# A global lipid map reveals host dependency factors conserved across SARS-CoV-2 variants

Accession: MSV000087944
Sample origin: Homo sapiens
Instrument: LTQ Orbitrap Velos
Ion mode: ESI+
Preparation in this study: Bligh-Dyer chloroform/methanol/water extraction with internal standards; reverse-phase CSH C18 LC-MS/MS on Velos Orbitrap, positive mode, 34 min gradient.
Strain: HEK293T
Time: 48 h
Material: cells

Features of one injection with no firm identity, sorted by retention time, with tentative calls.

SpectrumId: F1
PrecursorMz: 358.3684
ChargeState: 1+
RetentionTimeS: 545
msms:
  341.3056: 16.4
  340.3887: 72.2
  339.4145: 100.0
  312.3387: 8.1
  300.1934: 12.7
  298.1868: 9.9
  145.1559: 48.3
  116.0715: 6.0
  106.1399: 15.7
Ion formula probably C22H48NO2+. Some main peaks are unassigned, so the spectrum may be mixed.

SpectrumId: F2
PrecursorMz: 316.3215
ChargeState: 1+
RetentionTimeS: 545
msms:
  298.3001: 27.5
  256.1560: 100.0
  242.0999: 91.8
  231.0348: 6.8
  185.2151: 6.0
Ion formula probably C19H42NO2+. Some main peaks are unassigned, so the spectrum may be mixed.

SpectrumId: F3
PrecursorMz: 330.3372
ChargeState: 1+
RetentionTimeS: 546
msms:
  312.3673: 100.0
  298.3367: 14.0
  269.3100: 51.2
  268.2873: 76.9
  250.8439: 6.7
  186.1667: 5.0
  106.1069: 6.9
Ion formula C20H44NO2+; adduct and structure open. This scan alone may not settle the call. Some main peaks are unassigned, so the spectrum may be mixed.

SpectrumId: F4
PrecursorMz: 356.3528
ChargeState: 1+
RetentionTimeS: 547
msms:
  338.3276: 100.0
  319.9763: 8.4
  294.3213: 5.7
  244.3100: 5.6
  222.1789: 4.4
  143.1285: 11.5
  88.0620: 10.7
Ion formula C22H46NO2+; adduct and structure open. Some main peaks are unassigned, so the spectrum may be mixed.

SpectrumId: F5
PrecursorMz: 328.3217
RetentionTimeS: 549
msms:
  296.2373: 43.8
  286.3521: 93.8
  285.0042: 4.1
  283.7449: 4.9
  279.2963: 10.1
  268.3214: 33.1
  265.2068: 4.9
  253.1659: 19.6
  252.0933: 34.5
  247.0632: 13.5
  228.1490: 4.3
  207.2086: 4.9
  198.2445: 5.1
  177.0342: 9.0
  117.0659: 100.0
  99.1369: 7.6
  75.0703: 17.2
Ion formula probably C20H42NO2+. Some main peaks are unassigned, so the spectrum may be mixed.

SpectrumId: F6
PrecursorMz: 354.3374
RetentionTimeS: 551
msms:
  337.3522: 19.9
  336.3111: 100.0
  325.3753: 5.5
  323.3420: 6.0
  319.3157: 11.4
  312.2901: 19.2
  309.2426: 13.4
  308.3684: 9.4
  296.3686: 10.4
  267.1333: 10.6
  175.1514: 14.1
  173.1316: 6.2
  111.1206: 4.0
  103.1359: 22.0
Ion formula probably C22H44NO2+. This scan alone may not settle the call. Some main peaks are unassigned, so the spectrum may be mixed.

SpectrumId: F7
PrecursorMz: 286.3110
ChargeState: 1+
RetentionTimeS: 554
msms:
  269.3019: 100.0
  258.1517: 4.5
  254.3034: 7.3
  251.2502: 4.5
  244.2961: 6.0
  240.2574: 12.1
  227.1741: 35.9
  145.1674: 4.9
Ion formula probably C18H40NO+. This scan alone may not settle the call. Some main peaks are unassigned, so the spectrum may be mixed.

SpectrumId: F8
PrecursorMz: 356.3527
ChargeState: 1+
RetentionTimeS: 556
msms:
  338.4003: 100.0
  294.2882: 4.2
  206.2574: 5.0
Ion formula C22H46NO2+; adduct and structure open. Some main peaks are unassigned, so the spectrum may be mixed.

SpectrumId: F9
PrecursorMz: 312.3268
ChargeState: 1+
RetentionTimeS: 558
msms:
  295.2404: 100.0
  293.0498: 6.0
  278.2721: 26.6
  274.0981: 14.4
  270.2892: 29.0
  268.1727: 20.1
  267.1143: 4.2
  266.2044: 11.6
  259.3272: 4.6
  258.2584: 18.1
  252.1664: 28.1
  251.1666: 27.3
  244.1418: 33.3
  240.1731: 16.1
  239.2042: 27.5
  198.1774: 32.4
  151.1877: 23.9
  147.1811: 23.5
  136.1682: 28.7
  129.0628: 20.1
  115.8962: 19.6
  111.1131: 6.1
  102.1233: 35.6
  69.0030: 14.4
Ion formula probably C20H42NO+. This scan alone may not settle the call. Some main peaks are unassigned, so the spectrum may be mixed.

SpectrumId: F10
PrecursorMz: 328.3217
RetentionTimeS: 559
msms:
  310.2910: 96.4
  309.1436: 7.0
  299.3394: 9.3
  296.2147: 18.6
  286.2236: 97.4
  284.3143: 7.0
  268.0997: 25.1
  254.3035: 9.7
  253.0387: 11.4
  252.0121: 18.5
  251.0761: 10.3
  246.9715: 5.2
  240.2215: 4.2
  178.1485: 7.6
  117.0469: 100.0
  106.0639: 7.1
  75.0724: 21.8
Ion formula probably C20H42NO2+. Some main peaks are unassigned, so the spectrum may be mixed.

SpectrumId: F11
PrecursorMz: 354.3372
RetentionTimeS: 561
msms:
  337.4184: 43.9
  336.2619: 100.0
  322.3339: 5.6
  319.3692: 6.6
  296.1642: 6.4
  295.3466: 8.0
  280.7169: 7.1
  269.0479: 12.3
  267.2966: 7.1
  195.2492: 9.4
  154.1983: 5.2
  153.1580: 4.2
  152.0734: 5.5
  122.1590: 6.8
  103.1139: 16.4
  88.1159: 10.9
Ion formula probably C22H44NO2+. Some main peaks are unassigned, so the spectrum may be mixed.

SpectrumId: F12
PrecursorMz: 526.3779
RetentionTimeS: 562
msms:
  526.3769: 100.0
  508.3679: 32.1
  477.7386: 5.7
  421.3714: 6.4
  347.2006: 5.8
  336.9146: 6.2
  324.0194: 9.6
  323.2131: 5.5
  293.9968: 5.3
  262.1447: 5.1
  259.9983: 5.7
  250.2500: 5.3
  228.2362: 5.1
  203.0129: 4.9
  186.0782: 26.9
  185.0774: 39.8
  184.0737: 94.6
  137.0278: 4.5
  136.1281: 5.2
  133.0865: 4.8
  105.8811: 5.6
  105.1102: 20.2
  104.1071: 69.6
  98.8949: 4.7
Ion formula C26H55NO7P+; adduct and structure open. What was isolated is the M+2 isotope of that ion.

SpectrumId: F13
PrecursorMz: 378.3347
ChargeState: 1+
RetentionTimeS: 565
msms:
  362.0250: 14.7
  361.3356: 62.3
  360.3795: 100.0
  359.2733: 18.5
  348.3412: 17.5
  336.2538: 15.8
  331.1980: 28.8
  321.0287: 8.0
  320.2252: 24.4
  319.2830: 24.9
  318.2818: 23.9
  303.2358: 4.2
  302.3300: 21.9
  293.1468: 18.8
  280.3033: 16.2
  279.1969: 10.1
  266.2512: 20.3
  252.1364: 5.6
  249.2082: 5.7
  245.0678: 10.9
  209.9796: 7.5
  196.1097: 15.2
Ion formula C22H45NNaO2+; adduct and structure open. Another ion of the same compound would help confirm this. Some main peaks are unassigned, so the spectrum may be mixed.

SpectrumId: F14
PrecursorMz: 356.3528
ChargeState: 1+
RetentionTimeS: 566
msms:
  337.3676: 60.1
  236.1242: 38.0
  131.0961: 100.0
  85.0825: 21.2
Ion formula C22H46NO2+; adduct and structure open. Some main peaks are unassigned, so the spectrum may be mixed.

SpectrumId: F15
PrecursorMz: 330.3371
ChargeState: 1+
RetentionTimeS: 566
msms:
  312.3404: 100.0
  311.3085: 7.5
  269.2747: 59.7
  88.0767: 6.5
Ion formula probably C20H44NO2+. This scan alone may not settle the call. Some main peaks are unassigned, so the spectrum may be mixed.

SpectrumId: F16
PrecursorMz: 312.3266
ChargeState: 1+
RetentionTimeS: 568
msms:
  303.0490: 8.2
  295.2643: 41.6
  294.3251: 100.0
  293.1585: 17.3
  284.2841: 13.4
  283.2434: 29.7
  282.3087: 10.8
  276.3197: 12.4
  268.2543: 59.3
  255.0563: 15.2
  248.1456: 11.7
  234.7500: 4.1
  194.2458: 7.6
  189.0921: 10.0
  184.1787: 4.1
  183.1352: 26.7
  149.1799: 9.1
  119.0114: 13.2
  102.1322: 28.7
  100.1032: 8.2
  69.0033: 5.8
Ion formula probably C20H42NO+. This scan alone may not settle the call. Some main peaks are unassigned, so the spectrum may be mixed.
